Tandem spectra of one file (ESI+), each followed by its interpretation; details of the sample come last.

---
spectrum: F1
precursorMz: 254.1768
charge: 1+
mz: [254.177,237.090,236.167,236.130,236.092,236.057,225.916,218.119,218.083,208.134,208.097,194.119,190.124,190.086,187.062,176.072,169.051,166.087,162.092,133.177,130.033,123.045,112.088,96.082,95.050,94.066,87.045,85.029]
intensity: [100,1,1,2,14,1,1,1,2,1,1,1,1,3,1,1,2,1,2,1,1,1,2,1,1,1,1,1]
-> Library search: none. No confident formula. Fragments with one fitting formula: 166.087 C9H12NO2+, 123.045 C7H7O2+, 95.050 C6H7O+, 94.066 C6H8N+, 87.045 C4H7O2+. It comes off at 0.9 min.

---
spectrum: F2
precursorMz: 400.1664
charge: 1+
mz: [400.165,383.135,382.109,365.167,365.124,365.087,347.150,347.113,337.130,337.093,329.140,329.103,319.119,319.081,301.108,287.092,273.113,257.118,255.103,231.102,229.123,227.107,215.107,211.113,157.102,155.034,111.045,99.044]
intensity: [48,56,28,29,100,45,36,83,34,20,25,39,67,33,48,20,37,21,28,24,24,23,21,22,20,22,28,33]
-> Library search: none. No confident formula. Fragments with one fitting formula: 157.102 C12H13+, 111.045 C6H7O2+, 99.044 C5H7O2+. It comes off at 2.8 min.

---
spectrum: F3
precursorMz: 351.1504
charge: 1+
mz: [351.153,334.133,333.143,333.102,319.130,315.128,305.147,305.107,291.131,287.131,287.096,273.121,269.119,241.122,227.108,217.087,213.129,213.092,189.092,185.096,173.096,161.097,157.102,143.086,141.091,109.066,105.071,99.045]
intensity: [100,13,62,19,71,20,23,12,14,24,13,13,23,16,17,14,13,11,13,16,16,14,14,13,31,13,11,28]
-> Reads as metal adduct ion. It comes off at 3.1 min.

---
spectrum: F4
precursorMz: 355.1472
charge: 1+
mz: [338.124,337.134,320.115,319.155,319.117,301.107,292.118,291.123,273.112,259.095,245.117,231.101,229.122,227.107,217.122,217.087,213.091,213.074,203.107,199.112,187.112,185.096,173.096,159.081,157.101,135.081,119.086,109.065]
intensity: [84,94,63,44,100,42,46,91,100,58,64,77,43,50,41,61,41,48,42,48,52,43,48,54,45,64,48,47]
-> Likely calcium adduct ion: CaC13H31O6S+. A better scan would help confirm this. It comes off at 3.1 min.

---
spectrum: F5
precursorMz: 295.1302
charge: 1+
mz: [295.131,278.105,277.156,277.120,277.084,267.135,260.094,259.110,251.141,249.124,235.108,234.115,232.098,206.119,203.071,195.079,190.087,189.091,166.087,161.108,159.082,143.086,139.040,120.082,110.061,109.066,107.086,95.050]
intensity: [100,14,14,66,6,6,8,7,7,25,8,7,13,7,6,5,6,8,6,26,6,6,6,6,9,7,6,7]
ion: ["C14H19N2O5+ (precursor)",null,null,"C14H17N2O4+ loss of H2O",null,"C13H19N2O4+ loss of CO","C14H14NO4+ loss of H2O + NH3","C14H15N2O3+ loss of 2 H2O","C13H19N2O3+ loss of CO2","C13H17N2O3+ loss of CH2O2","C12H15N2O3+ loss of C2H4O2",null,"C13H14NO3+ loss of CH5NO2","C12H16NO2+ loss of C2H3NO3","C12H11O3+ loss of C2H8N2O2",null,"C11H12NO2+ loss of C3H7NO3","C12H13O2+ loss of C2H6N2O3","C9H12NO2+ loss of C5H7NO3","C10H13N2+ loss of C4H6O5","C11H11O+ loss of C3H8N2O4","C11H11+ loss of C3H8N2O5","C7H7O3+ loss of C7H12N2O2","C8H10N+ loss of C6H9NO5","C6H8NO+ loss of C8H11NO4","C7H9O+ loss of C7H10N2O4","C8H11+ loss of C6H8N2O5","C6H7O+"]
-> Best ion formula, uncertain: C14H19N2O5+. A better scan would help confirm this. It comes off at 2.4 min.

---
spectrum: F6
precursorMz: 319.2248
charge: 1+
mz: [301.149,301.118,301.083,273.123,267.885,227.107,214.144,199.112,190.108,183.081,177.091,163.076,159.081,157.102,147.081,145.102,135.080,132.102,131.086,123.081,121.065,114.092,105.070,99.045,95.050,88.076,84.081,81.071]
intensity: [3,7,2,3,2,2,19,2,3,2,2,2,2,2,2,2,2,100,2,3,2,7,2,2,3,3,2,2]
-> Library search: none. No confident formula. Fragments with one fitting formula: 132.102 C6H14NO2+, 114.092 C6H12NO+. It comes off at 2.9 min.

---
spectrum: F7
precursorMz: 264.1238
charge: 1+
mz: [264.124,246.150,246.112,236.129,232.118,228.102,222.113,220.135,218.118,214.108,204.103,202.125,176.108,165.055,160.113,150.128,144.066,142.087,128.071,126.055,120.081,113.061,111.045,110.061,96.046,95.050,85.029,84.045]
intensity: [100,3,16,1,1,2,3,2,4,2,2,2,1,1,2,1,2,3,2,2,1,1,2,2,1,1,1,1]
ion: ["C14H18NO4+ (precursor)",null,null,"C13H18NO3+ loss of CO",null,"C14H14NO2+ loss of 2 H2O","C12H16NO3+ loss of C2H2O","C13H18NO2+ loss of CO2","C13H16NO2+ loss of CH2O2","C10H16NO4+ loss of C4H2","C12H14NO2+ loss of C2H4O2",null,"C11H14NO+ loss of C3H4O3","C9H9O3+ loss of C5H9NO","C11H14N+ loss of C3H4O4","C10H16N+ loss of C4H2O4","C6H10NO3+ loss of C8H8O","C7H12NO2+ loss of C7H6O2","C6H10NO2+ loss of C8H8O2","C6H8NO2+ loss of C8H10O2","C8H10N+ loss of C6H8O4",null,"C6H7O2+ loss of C8H11NO2","C6H8NO+ loss of C8H10O3","C5H6NO+ loss of C9H12O3","C6H7O+ loss of C8H11NO3","C4H5O2+ loss of C10H13NO2","C4H6NO+ loss of C10H12O3"]
-> Ion formula C14H18NO4+; adduct and structure open. It comes off at 1.2 min.

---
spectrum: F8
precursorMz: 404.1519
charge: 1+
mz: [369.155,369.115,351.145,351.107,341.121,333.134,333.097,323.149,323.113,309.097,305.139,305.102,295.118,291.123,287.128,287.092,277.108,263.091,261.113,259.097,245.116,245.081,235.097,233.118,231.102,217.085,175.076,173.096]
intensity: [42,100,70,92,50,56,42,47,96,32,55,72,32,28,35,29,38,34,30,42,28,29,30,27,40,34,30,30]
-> Reads as metal adduct ion. It comes off at 3.2 min.

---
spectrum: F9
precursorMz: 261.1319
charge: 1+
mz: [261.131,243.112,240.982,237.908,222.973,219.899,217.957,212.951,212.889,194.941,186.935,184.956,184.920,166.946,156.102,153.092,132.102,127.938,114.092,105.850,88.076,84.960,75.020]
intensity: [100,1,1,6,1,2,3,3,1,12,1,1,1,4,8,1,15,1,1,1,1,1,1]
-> Ion formula C10H22NaO6+; adduct and structure open. Another ion of the same compound would help confirm this. It comes off at 2.2 min.

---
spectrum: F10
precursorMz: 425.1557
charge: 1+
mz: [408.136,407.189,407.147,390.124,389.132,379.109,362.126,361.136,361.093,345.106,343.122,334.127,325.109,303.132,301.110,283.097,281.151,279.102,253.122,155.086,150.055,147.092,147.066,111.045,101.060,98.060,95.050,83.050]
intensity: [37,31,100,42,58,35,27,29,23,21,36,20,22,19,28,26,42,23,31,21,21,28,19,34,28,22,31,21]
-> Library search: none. No confident formula. Losses from the precursor: H2O to 407.147. Fragments with one fitting formula: 155.086 C12H11+, 147.092 C9H11N2+, 147.066 C6H11O4+, 111.045 C6H7O2+, 101.060 C5H9O2+, 98.060 C5H8NO+, 95.050 C6H7O+, 83.050 C5H7O+. It comes off at 2.6 min.

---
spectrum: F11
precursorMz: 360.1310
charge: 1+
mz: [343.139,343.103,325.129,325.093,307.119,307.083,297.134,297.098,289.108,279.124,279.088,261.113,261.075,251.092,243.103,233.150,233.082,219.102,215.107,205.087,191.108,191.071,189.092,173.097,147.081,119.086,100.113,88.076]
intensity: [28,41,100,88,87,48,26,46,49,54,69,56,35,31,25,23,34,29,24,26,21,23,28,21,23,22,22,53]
ion: [null,"C15H19O9+ loss of NH3",null,"C15H17O8+ loss of H2O + NH3",null,"C15H15O7+ loss of 2 H2O + NH3",null,"C14H17O7+ loss of CH5NO2",null,null,"C14H15O6+ loss of CH7NO3",null,null,"C13H15O5+ loss of C2H7NO4",null,null,"C13H13O4+ loss of C2H9NO5","C13H15O3+ loss of C2H7NO6","C14H15O2+ loss of CH7NO7","C12H13O3+ loss of C3H9NO6","C12H15O2+ loss of C3H7NO7","C11H11O3+ loss of C4H11NO6","C12H13O2+ loss of C3H9NO7","C12H13O+ loss of C3H9NO8","C10H11O+","C9H11+",null,null]
-> Ion formula C15H22NO9+; adduct and structure open. It comes off at 2.9 min.

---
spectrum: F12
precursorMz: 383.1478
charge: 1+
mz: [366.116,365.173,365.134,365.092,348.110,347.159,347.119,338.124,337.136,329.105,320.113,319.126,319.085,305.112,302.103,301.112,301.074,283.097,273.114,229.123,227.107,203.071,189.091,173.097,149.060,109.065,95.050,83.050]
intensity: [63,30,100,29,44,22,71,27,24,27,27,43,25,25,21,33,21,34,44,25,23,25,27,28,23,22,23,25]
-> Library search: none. No confident formula. Fragments with one fitting formula: 109.065 C7H9O+, 95.050 C6H7O+, 83.050 C5H7O+. It comes off at 2.6 min.

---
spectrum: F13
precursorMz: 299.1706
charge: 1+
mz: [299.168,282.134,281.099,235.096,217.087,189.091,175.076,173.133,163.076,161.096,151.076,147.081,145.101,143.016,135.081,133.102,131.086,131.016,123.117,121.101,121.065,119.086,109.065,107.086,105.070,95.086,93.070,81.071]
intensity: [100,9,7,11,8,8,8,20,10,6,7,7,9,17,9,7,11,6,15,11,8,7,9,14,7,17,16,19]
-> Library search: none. No confident formula. Fragments with one fitting formula: 95.086 C7H11+, 93.070 C7H9+, 81.071 C6H9+. It comes off at 3.0 min.

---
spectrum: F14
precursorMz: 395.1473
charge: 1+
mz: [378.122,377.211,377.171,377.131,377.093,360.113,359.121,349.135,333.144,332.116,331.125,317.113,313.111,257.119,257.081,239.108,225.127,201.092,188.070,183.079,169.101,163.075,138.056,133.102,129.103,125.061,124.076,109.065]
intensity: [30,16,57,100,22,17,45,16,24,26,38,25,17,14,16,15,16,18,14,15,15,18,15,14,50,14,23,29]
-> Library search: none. No confident formula. Losses from the precursor: NH3 to 378.122. Fragments with one fitting formula: 138.056 C7H8NO2+, 133.102 C10H13+, 129.103 C6H13N2O+, 124.076 C7H10NO+, 109.065 C7H9O+. It comes off at 2.5 min.

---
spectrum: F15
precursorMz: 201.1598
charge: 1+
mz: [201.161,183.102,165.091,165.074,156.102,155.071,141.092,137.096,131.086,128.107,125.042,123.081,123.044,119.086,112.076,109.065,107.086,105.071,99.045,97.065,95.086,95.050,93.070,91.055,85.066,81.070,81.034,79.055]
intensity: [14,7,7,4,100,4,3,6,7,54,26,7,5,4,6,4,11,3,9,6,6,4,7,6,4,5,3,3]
ion: ["C10H21N2O2+ (precursor)",null,null,null,"C8H14NO2+ loss of C2H7N",null,null,"C9H13O+ loss of CH8N2O",null,"C7H14NO+ loss of C3H7NO",null,"C8H11O+ loss of C2H10N2O",null,"C9H11+ loss of CH10N2O2","C6H10NO+ loss of C4H11NO",null,"C8H11+ loss of C2H10N2O2",null,"C5H7O2+ loss of C5H14N2","C6H9O+ loss of C4H12N2O","C7H11+ loss of C3H10N2O2",null,"C7H9+ loss of C3H12N2O2","C7H7+ loss of C3H14N2O2",null,"C6H9+ loss of C4H12N2O2",null,null]
-> Best ion formula, uncertain: C10H21N2O2+. It comes off at 2.9 min.
Structure candidates for C10H20N2O2 [M+H]+, most likely first: 6-acetamido-N-ethylhexanamide, CCNC(=O)CCCCCNC(C)=O (14%) | other (86%)

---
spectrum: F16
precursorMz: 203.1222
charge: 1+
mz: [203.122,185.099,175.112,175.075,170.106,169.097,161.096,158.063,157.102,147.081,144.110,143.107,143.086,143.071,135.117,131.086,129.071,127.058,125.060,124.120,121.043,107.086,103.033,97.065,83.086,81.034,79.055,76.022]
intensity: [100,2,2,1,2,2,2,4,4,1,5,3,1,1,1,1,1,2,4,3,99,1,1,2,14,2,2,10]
ion: ["C9H19N2OS+ (precursor)",null,null,null,null,null,null,null,null,null,null,null,null,null,null,null,null,null,null,null,"C3H9N2OS+ loss of C6H10",null,null,null,"C6H11+ loss of C3H8N2OS",null,null,"C2H6NS+ loss of C7H13NO"]
-> Likely formula C9H18N2OS ([M+H]+, ion C9H19N2OS+). It comes off at 3.1 min.

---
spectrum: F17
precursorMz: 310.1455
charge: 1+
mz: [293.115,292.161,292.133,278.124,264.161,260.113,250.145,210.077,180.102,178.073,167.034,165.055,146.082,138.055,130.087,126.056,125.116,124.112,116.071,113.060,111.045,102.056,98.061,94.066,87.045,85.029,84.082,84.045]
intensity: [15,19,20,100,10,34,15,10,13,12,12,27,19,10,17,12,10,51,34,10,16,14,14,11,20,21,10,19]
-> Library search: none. No confident formula. Fragments with one fitting formula: 146.082 C6H12NO3+, 138.055 C7H8NO2+, 130.087 C6H12NO2+, 126.056 C6H8NO2+, 116.071 C5H10NO2+, 113.060 C6H9O2+, 111.045 C6H7O2+, 102.056 C4H8NO2+, 98.061 C5H8NO+, 94.066 C6H8N+, 87.045 C4H7O2+, 85.029 C4H5O2+, 84.082 C5H10N+, 84.045 C4H6NO+. Often a marker: 84.045 (glutamate or glutamine fragment); isomers are possible. It comes off at 0.6 min.

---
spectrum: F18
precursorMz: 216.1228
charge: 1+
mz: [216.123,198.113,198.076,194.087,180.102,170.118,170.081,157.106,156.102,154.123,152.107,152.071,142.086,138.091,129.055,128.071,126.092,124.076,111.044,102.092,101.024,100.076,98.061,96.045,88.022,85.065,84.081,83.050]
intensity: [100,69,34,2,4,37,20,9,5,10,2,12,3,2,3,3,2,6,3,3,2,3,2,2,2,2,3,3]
ion: ["C10H18NO4+ (precursor)","C10H16NO3+ loss of H2O",null,null,"C10H14NO2+ loss of 2 H2O","C9H16NO2+ loss of CH2O2","C8H12NO3+ loss of C2H6O",null,"C8H14NO2+ loss of C2H4O2","C9H16NO+ loss of CH2O3",null,"C8H10NO2+ loss of C2H8O2","C7H12NO2+ loss of C3H6O2",null,"C6H9O3+ loss of C4H9NO","C6H10NO2+ loss of C4H8O2",null,"C7H10NO+ loss of C3H8O3","C6H7O2+ loss of C4H11NO2",null,null,"C5H10NO+ loss of C5H8O3",null,null,null,null,"C5H10N+ loss of C5H8O4","C5H7O+ loss of C5H11NO3"]
-> Likely formula C10H17NO4 ([M+H]+, ion C10H18NO4+). It comes off at 1.8 min.

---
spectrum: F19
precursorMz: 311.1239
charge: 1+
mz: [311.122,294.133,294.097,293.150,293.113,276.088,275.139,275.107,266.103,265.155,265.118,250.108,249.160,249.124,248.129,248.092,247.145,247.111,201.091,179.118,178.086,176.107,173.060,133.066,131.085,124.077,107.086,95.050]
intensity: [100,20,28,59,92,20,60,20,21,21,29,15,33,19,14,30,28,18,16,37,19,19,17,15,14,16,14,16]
ion: ["C14H19N2O6+ (precursor)",null,null,null,"C14H17N2O5+ loss of H2O","C14H14NO5+ loss of H2O + NH3",null,null,"C13H16NO5+ loss of CH3NO",null,null,"C13H16NO4+ loss of CH3NO2",null,"C13H17N2O3+ loss of CH2O3",null,"C13H14NO4+ loss of CH5NO2",null,null,"C13H13O2+ loss of CH6N2O4","C10H15N2O+ loss of C4H4O5","C10H12NO2+ loss of C4H7NO4","C11H14NO+ loss of C3H5NO5","C11H9O2+ loss of C3H10N2O4","C9H9O+ loss of C5H10N2O5","C10H11+ loss of C4H8N2O6","C7H10NO+ loss of C7H9NO5","C8H11+","C6H7O+"]
-> Best ion formula, uncertain: C14H19N2O6+. It comes off at 2.4 min.

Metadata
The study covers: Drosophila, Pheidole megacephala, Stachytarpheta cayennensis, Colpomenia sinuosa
Instrument: Q Exactive
Run details: method: C18 reverse phase, positive mode, Q Exactive; material: seawater dissolved organic matter; extract: methanol (100%); latitude and longitude as deposited: 21.64 N, 158.07 W
Data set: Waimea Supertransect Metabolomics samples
